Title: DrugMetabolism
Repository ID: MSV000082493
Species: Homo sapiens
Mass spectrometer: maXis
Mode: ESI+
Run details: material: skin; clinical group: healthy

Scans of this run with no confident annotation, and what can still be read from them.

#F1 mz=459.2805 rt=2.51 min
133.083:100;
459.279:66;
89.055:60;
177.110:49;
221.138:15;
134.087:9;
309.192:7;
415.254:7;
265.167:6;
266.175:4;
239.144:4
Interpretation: Composition C20H43O11+; not identified further. A better scan would help confirm this. Much of the strong signal is not assigned to this ion.

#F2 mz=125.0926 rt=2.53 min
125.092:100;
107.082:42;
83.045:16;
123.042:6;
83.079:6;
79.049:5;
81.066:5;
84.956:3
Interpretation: Tentative composition C6H14NaO+. A better scan would help confirm this.
Structure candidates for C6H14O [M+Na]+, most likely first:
Ethyl tert-butyl ether, CCOC(C)(C)C 0.10
2-Hexanol, CCCCC(C)O 0.04
2-Ethyl-1-butanol, CCC(CC)CO 0.04
3-Methyl-2-pentanol, CCC(C)C(C)O 0.04
Pinacolyl alcohol, CC(O)C(C)(C)C 0.04
something else 0.74
Peaks:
125.092 precursor
83.045 C3H8NaO+ loss of C3H6

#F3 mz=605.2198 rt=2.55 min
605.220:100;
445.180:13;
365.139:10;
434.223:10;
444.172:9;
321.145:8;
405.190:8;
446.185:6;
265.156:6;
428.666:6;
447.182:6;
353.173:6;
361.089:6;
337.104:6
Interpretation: Tentative composition C28H38NaO13+.
Structure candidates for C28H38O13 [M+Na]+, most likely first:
Lyoniresinol 9'-glucoside, COc1cc(C2c3c(cc(OC)c(O)c3OC)CC(CO)C2COC2OC(CO)C(O)C(O)C2O)cc(OC)c1O 0.26
something else 0.74
Peaks:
605.220 precursor
337.104 C18H18NaO5+

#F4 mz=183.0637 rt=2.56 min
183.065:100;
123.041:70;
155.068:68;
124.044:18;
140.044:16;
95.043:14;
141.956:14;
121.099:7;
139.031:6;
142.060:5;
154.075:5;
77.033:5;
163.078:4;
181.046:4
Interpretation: [M+H]+ of C9H10O4, probably Syringaldehyde, COc1cc(C=O)cc(OC)c1O.

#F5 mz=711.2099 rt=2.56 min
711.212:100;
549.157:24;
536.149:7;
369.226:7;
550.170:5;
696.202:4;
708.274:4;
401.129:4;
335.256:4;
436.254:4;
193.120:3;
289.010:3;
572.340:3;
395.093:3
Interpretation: Tentative composition C30H40NaO18+.
Peaks:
711.212 precursor
401.129 C14H25O13+

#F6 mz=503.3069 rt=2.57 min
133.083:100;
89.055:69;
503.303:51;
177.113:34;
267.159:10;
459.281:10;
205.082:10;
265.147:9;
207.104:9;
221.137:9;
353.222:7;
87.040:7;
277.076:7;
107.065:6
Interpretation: Composition C22H47O12+; not identified further. A better scan would help confirm this. Much of the strong signal is not assigned to this ion.

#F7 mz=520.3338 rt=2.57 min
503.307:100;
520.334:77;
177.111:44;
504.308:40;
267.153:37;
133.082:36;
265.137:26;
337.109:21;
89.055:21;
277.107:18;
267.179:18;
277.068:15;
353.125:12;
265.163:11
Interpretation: Tentative composition C22H50NO12+. A better scan would help confirm this.

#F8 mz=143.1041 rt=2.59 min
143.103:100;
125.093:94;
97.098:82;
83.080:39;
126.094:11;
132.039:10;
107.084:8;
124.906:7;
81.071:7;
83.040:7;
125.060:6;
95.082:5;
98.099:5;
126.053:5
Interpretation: Mass differences fit H2O to 125.093, CH2O2 to 97.098. Formula: undetermined. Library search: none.
